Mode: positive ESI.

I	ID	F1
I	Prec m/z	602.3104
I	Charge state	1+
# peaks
81.0697, 6 <C6H9+>
95.0853, 8 <C7H11+>
137.0958, 3
137.1323, 6 <C10H17+>
162.0218, 3
189.0327, 3
215.0486, 4
216.0562, 8
224.1103, 12 <C12H18NOS+>
231.0433, 15
231.2111, 3
233.0590, 6
241.1952, 3
242.1209, 86 <C12H20NO2S+>
249.2215, 7
252.1054, 3
259.2051, 3
269.1079, 5
277.2162, 20 <C18H29O2+>
294.2427, 6 <C18H32NO2+>
295.2267, 10 <C18H31O3+>
298.1346, 3
299.1420, 6
309.1884, 5
325.2201, 5 <C15H33O7+>
326.2147, 9 <C18H32NO2S+>
334.2201, 6
335.2039, 8
343.1323, 4
344.1402, 100
345.1479, 10
352.2306, 41
357.1479, 3
409.2534, 7
455.2574, 96 <C26H37N3O2S+•>
527.2785, 6
Annotation: Tentative composition C28H48N3O9S+. The call may need more than this one scan. tR 706 s.

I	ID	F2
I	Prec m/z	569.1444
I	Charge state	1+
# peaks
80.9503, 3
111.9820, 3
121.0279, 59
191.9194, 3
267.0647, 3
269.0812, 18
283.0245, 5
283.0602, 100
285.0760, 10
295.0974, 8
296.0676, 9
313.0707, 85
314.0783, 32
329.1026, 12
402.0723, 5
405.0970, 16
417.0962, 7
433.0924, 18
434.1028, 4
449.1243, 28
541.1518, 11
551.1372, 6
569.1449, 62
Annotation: Tentative composition C32H25O10+. tR 690 s.

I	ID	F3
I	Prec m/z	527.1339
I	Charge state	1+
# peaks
121.0279, 100 <C7H5O2+>
255.0650, 64 <C15H11O4+>
255.0963, 3
281.0461, 3
281.0808, 48 <C17H13O4+>
401.1021, 4
407.1138, 9
Annotation: Tentative composition C30H23O9+. tR 687 s.

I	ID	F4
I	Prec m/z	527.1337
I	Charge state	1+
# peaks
105.8531, 3
121.0280, 100 <C7H5O2+>
255.0649, 54 <C15H11O4+>
281.0810, 38
314.0894, 3
380.4543, 3
401.1048, 3
424.2391, 3
Annotation: Tentative composition C30H23O9+. tR 709 s.

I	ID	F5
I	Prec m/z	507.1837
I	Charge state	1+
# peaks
175.1479, 22 <C13H19+>
203.0525, 2
245.0629, 10 <C8H14NaO7+>
289.0527, 100 <C9H14NaO9+>
463.1940, 2
Annotation: Tentative composition C23H32NaO11+. tR 700 s.

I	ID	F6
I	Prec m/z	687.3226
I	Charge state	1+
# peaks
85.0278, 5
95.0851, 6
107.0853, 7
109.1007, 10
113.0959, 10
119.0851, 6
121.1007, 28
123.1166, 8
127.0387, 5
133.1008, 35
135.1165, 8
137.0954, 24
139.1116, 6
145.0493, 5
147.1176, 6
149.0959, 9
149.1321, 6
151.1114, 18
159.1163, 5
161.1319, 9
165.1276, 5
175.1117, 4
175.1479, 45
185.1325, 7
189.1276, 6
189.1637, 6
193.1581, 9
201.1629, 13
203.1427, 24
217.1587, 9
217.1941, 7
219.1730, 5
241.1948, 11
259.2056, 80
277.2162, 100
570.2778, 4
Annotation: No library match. Formula: undetermined. Small ions: 161.1319 C12H17+, 151.1114 C10H15O+, 149.1321 C11H17+, 149.0959 C10H13O+, 139.1116 C9H15O+, 137.0954 C9H13O+, 135.1165 C10H15+, 133.1008 C10H13+, 127.0387 C6H7O3+, 123.1166 C9H15+, 121.1007 C9H13+, 119.0851 C9H11+, 113.0959 C7H13O+, 109.1007 C8H13+, 107.0853 C8H11+, 95.0851 C7H11+. tR 692 s.

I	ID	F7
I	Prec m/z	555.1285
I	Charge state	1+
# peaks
121.0280, 10 <C7H5O2+>
255.0651, 100 <C15H11O4+>
269.0814, 3
279.0640, 2
281.0810, 22
283.0599, 21 <C16H11O5+>
285.0740, 2
351.0483, 2
373.0686, 4 <C22H13O6+>
383.0922, 5
391.0833, 6
401.0658, 6
417.0973, 12
419.0776, 41
435.1077, 4
537.1201, 18
Annotation: Likely formula C31H22O10 ([M+H]+, ion C31H23O10+). tR 713 s.

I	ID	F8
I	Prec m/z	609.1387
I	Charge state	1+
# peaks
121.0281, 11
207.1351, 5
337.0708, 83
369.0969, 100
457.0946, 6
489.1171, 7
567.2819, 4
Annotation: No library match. Candidate ion formulas, none certain: C20H30N2NaO18+ (94% of fragment height). tR 705 s.

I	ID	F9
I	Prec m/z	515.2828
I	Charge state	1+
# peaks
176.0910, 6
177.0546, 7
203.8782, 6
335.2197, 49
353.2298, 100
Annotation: Tentative composition C24H44NaO10+. tR 707 s.

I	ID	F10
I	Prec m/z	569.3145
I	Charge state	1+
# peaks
95.0854, 4
107.0854, 4
109.1009, 3
119.0853, 5 <C9H11+>
121.0282, 4 <C7H5O2+>
121.1010, 3
133.1010, 6 <C10H13+>
135.1167, 9 <C10H15+>
145.1011, 4
147.1167, 5 <C11H15+>
149.1323, 3
159.1167, 3
161.1324, 4 <C12H17+>
163.1481, 3
173.1324, 4
175.1480, 6 <C13H19+>
185.1324, 5 <C14H17+>
187.1481, 6 <C14H19+>
189.1637, 22 <C14H21+>
199.1479, 15 <C15H19+>
201.1636, 6 <C15H21+>
203.1430, 41 <C14H19O+>
203.1791, 8 <C15H23+>
207.1742, 33 <C14H23O+>
215.1793, 6 <C16H23+>
221.1534, 5 <C14H21O2+>
253.1952, 3
297.1153, 6 <C15H21O4S+>
351.1618, 4 <C19H27O4S+>
365.1781, 3
397.1674, 7 <C20H29O6S+>
399.1838, 3
407.3307, 8
425.3409, 100 <C29H45O2+>
443.3514, 7 <C29H47O3+>
471.3462, 26 <C30H47O4+>
Annotation: Likely formula C30H48O8S ([M+H]+, ion C30H49O8S+). tR 693 s.

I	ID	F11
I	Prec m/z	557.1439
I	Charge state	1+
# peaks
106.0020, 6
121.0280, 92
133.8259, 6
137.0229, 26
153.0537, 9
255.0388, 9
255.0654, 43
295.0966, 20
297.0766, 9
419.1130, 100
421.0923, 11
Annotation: Tentative composition C31H25O10+. tR 690 s.

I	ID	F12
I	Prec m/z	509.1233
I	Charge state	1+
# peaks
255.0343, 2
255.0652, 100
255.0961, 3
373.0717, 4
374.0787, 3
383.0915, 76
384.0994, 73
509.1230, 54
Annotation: Tentative composition C30H21O8+. Another ion of the same compound would help confirm this. tR 694 s.

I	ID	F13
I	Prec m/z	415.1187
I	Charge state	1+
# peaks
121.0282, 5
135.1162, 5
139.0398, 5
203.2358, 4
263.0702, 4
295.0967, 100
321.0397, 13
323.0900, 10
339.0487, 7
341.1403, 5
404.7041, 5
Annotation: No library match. Candidate ion formulas, none certain: C22H20FO7+ (81% of fragment height). The first would be C22H19FO7 as [M+H]+. If C22H20FO7+: fragment formulas: 339.0487 C18H11O7+, 323.0900 C19H15O5+, 321.0397 C15H10FO7+, 295.0967 C15H16FO5+, 139.0398 C4H8FO4+, 135.1162 C10H15+. tR 708 s.

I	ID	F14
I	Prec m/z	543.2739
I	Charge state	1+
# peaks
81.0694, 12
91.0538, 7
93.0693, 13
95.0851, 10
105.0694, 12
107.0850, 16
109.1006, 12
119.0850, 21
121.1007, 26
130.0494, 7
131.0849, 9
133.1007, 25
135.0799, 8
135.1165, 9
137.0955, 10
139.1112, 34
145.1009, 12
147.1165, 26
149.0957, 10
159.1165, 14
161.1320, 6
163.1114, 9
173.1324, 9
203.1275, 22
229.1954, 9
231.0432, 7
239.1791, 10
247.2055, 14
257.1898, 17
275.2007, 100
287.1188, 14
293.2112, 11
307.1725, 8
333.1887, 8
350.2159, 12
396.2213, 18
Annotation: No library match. Formula: undetermined. Small ions: 173.1324 C13H17+, 163.1114 C11H15O+, 161.1320 C12H17+, 159.1165 C12H15+, 149.0957 C10H13O+, 147.1165 C11H15+, 145.1009 C11H13+, 139.1112 C9H15O+, 137.0955 C9H13O+, 135.1165 C10H15+, 135.0799 C9H11O+, 133.1007 C10H13+, 131.0849 C10H11+, 130.0494 C5H8NO3+, 121.1007 C9H13+, 119.0850 C9H11+, 109.1006 C8H13+, 107.0850 C8H11+, 105.0694 C8H9+, 95.0851 C7H11+, 93.0693 C7H9+, 91.0538 C7H7+, 81.0694 C6H9+. tR 693 s.

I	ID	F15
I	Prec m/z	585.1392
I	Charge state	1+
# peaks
121.0279, 100 <C7H5O2+>
192.7719, 4
316.0519, 4
318.9348, 4
419.1146, 7
447.1073, 47
516.5375, 4
539.1309, 5 <C31H23O9+>
567.1258, 9 <C32H23O10+>
Annotation: Tentative composition C32H25O11+. tR 691 s.

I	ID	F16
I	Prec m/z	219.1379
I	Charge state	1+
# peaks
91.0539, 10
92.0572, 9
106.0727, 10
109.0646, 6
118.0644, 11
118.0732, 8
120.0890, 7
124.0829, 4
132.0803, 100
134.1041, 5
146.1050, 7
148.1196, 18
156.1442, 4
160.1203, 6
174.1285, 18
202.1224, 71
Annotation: Composition C14H19O2+; not identified further. This scan alone may not settle the call. Much of the strong signal is not assigned to this ion. tR 701 s.

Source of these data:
Organism or sample type: Sorghum bicolor
Mass spectrometer: Orbitrap Fusion
Study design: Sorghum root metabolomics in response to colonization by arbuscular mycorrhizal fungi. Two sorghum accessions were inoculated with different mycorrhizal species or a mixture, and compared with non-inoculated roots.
Run details: method: HSS T3 reversed-phase LC, positive ESI, Orbitrap Fusion; material: root; strain: accession PI56
Study: Sorghum Root Metabolomics
